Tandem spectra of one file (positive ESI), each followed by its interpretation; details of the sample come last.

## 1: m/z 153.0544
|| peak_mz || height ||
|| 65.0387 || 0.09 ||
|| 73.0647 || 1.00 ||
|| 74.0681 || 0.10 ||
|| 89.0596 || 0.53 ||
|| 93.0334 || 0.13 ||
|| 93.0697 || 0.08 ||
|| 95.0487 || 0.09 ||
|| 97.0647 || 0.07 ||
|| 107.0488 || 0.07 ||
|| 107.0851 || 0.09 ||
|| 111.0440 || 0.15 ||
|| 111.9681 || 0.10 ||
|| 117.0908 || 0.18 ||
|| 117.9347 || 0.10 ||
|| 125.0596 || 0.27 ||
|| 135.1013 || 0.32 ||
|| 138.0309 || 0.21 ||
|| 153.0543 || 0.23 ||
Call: The ion is C8H9O3+. tR 3.2 min.

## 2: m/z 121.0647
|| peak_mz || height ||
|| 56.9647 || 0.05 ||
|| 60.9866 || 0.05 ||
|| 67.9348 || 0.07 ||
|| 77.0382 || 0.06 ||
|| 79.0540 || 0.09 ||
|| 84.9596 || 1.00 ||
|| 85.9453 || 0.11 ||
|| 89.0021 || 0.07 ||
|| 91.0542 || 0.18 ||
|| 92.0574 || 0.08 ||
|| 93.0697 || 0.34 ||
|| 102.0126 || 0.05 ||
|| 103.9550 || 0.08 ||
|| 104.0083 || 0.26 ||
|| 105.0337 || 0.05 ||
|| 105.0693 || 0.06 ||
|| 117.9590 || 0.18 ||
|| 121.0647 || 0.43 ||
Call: The ion is C8H9O+. This scan alone may not settle the call. Some main peaks are unassigned, so the spectrum may be mixed. tR 3.2 min.

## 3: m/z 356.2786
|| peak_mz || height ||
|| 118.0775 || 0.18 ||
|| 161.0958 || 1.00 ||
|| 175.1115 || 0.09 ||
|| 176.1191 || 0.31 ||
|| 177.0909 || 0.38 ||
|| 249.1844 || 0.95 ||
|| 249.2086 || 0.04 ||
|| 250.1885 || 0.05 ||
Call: [M+NH4]+ of C20H34O4; best candidate, uncertain: 1,4-bis(2-tert-butylperoxypropan-2-yl)benzene, CC(C)(C)OOC(C)(C)c1ccc(C(C)(C)OOC(C)(C)C)cc1. Estimated probability 0.57. tR 3.2 min.
Peak assignments: 161.0958: C11H13O+; 175.1115: C12H15O+; 177.0909: C11H13O2+
Candidates for C20H34O4 [M+NH4]+, with the chance of each: 57% 1,4-bis(2-tert-butylperoxypropan-2-yl)benzene, CC(C)(C)OOC(C)(C)c1ccc(C(C)(C)OOC(C)(C)C)cc1; 43% other

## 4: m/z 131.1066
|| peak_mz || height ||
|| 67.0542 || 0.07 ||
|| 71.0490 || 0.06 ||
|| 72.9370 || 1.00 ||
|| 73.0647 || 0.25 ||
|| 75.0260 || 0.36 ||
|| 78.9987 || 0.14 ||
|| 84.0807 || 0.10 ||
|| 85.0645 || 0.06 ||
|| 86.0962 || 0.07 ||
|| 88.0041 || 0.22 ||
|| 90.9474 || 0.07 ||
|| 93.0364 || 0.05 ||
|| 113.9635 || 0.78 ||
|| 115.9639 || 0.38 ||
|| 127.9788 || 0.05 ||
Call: Small ions: 86.0962 C5H12N+, 84.0807 C5H10N+. Formula: undetermined. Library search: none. tR 3.2 min.

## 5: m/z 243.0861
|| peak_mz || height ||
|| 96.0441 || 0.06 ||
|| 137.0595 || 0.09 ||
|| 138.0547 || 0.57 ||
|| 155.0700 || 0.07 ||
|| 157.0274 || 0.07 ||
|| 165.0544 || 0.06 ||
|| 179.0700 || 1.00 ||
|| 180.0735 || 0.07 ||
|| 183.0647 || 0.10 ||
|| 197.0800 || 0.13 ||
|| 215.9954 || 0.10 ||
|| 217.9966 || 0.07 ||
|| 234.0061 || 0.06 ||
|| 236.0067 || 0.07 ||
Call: Ion C11H15O6+, likely [M+H]+ of C11H14O6; structure open. This scan alone may not settle the call. Estimated probability 0.85. tR 3.2 min.
Peak assignments: 137.0595: C8H9O2+; 155.0700: C8H11O3+ (C3H4O3 lost); 165.0544: C9H9O3+ (C2H6O3 lost); 179.0700: C10H11O3+ (CH2O2 + H2O lost); 183.0647: C9H11O4+ (C2H4O2 lost); 197.0800: C10H13O4+ (CH2O2 lost)

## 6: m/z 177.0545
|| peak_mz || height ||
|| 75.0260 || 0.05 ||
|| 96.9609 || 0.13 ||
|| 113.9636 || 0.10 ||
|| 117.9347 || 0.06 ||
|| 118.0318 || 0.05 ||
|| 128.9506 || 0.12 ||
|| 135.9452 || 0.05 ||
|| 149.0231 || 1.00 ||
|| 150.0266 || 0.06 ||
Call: [M+H-H2O]+ of C10H10O4; best candidate, uncertain: Monoethyl phthalate, CCOC(=O)c1ccccc1C(=O)O. Estimated probability 0.52. tR 3.2 min.
Peak assignments: 149.0231: C8H5O3+ (C2H4 lost)
Candidates for C10H10O4 [M+H-H2O]+, with the chance of each: 52% Monoethyl phthalate, CCOC(=O)c1ccccc1C(=O)O; 48% other

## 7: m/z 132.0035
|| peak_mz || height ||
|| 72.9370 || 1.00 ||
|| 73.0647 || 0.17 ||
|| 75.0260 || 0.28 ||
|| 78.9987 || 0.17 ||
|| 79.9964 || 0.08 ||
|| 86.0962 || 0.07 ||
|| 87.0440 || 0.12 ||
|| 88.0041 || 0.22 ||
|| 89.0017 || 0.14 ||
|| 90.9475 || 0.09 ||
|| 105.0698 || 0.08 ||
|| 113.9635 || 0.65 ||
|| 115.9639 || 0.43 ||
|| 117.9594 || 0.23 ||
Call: Formula: undetermined. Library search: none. tR 3.2 min.

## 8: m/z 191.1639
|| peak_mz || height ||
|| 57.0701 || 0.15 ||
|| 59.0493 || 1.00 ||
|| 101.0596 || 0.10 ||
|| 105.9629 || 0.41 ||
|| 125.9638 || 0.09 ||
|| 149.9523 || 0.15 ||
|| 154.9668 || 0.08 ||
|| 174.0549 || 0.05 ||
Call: Ion C10H23O3+, likely [M+H]+ of C10H22O3; structure open. Likely class: Organooxygen compounds. Estimated probability 0.81. tR 3.2 min.
Peak assignments: 57.0701: C4H9+; 59.0493: C3H7O+; 101.0596: C5H9O2+ (C5H14O lost)
Candidates for C10H22O3 [M+H]+, with the chance of each: 18% 1-(1-butoxypropan-2-yloxy)propan-2-ol, CCCCOCC(C)OCC(C)O; 5% 2-(2-butoxypropoxy)propan-1-ol, CCCCOC(C)COC(C)CO; 77% other

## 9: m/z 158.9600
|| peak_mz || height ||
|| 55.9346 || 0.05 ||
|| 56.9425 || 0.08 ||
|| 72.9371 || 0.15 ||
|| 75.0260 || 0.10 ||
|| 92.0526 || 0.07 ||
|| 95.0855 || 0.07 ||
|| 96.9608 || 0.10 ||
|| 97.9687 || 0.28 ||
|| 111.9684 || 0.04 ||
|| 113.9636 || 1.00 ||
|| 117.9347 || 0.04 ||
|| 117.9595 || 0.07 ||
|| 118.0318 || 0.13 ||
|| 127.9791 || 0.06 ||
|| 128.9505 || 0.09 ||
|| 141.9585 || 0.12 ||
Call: Reads as inorganic or metal-containing ion. Estimated probability 0.80. tR 3.2 min.

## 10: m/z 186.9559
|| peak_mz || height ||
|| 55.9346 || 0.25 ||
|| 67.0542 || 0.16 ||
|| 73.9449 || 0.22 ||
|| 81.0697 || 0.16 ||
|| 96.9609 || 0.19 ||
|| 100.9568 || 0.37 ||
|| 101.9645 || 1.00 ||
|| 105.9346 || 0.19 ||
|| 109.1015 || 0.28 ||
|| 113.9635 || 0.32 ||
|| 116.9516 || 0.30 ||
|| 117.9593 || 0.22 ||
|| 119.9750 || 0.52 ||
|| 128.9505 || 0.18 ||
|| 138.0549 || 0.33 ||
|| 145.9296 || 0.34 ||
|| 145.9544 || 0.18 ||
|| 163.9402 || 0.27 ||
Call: Reads as inorganic or metal-containing ion. Estimated probability 0.80. tR 3.2 min.

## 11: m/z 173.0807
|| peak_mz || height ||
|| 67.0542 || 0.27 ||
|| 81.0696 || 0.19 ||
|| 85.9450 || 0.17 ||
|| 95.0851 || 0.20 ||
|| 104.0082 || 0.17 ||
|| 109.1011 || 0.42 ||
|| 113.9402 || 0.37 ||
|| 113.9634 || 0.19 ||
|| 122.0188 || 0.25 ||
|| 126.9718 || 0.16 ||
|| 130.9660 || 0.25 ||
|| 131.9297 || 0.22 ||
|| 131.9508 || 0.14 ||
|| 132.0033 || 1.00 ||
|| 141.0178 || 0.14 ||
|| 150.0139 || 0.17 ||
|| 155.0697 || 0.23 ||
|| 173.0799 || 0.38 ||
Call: Tentative composition C8H13O4+. This scan alone may not settle the call. Some main peaks are unassigned, so the spectrum may be mixed. tR 3.3 min.

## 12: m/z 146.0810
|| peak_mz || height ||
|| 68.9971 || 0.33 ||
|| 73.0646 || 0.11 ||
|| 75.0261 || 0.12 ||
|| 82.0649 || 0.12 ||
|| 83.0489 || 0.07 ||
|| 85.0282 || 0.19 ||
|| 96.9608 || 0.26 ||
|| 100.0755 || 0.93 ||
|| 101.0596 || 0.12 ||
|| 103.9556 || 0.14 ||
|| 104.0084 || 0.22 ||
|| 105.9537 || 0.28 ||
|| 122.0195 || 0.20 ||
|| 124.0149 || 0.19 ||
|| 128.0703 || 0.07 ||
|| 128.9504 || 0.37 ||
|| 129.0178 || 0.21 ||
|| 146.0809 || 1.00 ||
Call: Ion C6H12NO3+, likely [M+H]+ of C6H11NO3; structure open. tR 3.3 min.

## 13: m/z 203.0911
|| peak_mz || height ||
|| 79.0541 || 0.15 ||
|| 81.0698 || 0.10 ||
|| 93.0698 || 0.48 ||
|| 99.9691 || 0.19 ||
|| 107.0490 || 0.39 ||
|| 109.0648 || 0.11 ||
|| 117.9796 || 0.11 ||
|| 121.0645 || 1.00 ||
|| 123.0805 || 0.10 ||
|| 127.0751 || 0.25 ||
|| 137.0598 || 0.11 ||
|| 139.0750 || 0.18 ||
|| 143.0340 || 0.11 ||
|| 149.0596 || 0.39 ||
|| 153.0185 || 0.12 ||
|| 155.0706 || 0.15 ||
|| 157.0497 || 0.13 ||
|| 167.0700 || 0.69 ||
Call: Tentative composition C9H15O5+. Estimated probability 0.84. tR 3.3 min.
Peak assignments: 79.0541: C6H7+; 81.0698: C6H9+; 93.0698: C7H9+; 107.0490: C7H7O+ (C2H8O4 lost); 109.0648: C7H9O+ (C2H6O4 lost); 121.0645: C8H9O+ (CH6O4 lost); 123.0805: C8H11O+ (CH4O4 lost); 127.0751: C7H11O2+ (C2H4O3 lost); 137.0598: C8H9O2+ (CH6O3 lost); 139.0750: C8H11O2+ (CH2O2 + H2O lost); 143.0340: C6H7O4+ (C3H8O lost); 149.0596: C9H9O2+ (3 H2O lost); 155.0706: C8H11O3+ (CH4O2 lost); 157.0497: C7H9O4+ (C2H6O lost); 167.0700: C9H11O3+ (2 H2O lost)

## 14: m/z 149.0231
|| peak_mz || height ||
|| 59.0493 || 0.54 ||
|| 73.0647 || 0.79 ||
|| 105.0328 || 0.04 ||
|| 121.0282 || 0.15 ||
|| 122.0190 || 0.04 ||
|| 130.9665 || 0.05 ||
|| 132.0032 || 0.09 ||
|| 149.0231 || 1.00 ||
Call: Tentative composition C8H5O3+. This scan alone may not settle the call. Some main peaks are unassigned, so the spectrum may be mixed. tR 3.3 min.

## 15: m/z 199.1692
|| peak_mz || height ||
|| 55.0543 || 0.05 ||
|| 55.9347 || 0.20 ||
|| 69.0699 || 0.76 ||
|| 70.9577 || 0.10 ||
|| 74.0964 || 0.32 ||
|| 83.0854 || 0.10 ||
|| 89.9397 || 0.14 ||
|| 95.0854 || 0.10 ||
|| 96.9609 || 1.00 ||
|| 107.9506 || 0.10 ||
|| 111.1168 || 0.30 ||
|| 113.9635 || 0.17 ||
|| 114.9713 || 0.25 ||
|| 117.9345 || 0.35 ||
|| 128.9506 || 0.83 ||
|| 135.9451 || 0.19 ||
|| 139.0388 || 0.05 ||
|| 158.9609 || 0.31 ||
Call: Ion C12H23O2+, likely [M+H]+ of C12H22O2; structure open. Some main peaks are unassigned, so the spectrum may be mixed. tR 3.3 min.

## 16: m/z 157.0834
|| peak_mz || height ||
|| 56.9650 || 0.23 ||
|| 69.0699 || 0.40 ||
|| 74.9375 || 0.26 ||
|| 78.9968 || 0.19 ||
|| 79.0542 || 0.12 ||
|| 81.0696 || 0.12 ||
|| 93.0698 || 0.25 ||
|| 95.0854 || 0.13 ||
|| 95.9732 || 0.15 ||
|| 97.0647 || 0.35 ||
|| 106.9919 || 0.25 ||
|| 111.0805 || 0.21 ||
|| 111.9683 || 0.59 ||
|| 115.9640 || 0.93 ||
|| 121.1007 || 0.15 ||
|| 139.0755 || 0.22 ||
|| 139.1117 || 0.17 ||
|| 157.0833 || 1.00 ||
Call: Tentative composition C6H14NaO3+. Another ion of the same compound would help confirm this. Some main peaks are unassigned, so the spectrum may be mixed. tR 3.3 min.

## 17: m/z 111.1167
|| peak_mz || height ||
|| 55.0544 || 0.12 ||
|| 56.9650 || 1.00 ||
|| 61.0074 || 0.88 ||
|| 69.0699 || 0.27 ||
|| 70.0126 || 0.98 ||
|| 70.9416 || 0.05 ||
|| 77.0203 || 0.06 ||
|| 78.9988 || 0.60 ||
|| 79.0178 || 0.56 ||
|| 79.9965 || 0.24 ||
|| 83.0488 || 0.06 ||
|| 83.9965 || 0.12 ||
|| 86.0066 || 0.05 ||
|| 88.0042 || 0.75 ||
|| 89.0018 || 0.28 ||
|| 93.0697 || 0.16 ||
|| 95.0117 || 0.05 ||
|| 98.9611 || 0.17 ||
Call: Tentative composition C8H15+. Possibly formed in the source. Some main peaks are unassigned, so the spectrum may be mixed. tR 3.4 min.

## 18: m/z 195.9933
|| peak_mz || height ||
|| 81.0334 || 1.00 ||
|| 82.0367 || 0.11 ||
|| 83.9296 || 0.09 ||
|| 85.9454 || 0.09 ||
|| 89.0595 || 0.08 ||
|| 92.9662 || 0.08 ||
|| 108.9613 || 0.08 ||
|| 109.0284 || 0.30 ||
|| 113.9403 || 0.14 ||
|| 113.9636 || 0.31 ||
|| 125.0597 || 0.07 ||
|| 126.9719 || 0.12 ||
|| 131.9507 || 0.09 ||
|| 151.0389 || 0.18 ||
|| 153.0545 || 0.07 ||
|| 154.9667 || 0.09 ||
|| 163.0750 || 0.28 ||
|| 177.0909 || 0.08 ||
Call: Formula: undetermined. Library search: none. tR 3.4 min.

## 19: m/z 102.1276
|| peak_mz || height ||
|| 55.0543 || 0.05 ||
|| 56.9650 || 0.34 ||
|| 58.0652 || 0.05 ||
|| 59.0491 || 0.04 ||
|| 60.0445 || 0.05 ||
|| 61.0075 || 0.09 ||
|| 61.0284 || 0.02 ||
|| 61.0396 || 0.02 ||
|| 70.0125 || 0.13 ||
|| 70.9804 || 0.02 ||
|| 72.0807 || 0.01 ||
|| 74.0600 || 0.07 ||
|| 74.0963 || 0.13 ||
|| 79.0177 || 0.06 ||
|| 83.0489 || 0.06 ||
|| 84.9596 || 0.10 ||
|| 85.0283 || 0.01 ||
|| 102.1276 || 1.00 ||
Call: The ion is C6H16N+. tR 3.4 min.

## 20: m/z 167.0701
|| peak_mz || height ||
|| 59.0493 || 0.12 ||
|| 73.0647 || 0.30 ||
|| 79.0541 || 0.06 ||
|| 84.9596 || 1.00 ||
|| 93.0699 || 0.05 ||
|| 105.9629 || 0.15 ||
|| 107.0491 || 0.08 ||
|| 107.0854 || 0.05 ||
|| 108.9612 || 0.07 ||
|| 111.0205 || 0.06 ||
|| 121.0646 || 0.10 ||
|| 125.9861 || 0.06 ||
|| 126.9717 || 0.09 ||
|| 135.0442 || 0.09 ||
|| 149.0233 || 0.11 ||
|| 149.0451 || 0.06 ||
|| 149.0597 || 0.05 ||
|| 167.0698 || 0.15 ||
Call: Ion C9H11O3+, likely [M+H]+ of C9H10O3; structure open. Some main peaks are unassigned, so the spectrum may be mixed. tR 3.4 min.

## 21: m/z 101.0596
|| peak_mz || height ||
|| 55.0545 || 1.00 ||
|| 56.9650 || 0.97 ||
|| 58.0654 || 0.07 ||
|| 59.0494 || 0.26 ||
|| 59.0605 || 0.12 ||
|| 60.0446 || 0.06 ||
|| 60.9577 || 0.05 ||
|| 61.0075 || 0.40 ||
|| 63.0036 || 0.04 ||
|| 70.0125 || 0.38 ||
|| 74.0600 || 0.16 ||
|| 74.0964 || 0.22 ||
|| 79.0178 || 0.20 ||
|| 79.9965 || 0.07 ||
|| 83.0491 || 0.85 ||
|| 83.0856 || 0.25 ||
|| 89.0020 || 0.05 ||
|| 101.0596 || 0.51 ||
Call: The ion is C5H9O2+. Possibly formed in the source. tR 3.4 min.

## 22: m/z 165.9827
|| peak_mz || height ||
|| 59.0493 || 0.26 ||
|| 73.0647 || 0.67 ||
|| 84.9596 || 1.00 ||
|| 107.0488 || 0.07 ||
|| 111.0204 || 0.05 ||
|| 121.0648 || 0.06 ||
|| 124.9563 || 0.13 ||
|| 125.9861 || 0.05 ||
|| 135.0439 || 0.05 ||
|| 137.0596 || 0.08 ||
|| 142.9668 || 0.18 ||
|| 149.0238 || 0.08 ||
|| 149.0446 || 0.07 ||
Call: Reads as inorganic or metal-containing ion. This scan alone may not settle the call. Estimated probability 0.74. tR 3.4 min.

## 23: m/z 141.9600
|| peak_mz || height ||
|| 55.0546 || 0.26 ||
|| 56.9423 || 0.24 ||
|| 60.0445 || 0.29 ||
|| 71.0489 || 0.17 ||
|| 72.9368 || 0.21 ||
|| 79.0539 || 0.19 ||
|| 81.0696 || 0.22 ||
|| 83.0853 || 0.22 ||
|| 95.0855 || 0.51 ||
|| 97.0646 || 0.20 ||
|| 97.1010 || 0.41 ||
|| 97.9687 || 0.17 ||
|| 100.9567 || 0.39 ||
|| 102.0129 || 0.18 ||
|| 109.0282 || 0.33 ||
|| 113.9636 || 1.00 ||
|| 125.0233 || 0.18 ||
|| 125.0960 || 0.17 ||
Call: Likely iron adduct ion: FeC3H4NO2+. Estimated probability 0.97. tR 3.5 min.

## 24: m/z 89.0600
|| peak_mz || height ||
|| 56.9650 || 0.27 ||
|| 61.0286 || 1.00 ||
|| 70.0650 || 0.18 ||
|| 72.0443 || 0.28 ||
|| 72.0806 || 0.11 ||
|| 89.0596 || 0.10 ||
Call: Precursor loses C2H4 to 61.0286. Small ions: 61.0286 C2H5O2+. Formula: undetermined. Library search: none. tR 3.5 min.

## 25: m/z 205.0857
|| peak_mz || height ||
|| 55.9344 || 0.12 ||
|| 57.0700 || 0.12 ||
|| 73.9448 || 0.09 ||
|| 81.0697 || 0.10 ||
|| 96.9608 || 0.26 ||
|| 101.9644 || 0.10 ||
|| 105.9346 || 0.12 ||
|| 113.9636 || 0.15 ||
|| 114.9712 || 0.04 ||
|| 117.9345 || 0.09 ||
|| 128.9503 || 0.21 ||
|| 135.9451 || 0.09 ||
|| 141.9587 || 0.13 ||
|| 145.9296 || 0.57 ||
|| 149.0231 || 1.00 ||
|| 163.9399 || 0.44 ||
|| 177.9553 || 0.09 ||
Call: [M+H-H2O]+ of C12H14O4; best candidate, uncertain: Monobutyl phthalate, CCCCOC(=O)c1ccccc1C(=O)O. Some main peaks are unassigned, so the spectrum may be mixed. tR 3.5 min.

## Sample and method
Organisms in the study include: Bacteria, Fungi
Mass spectrometer: Q Exactive Plus
Preparation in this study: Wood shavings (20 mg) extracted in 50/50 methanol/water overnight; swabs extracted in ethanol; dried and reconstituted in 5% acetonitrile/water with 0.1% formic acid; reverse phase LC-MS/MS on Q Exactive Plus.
Material: wood shavings extract
Method: reverse phase LC-MS/MS, Q Exactive Plus
Extract: 50% methanol soak
Study: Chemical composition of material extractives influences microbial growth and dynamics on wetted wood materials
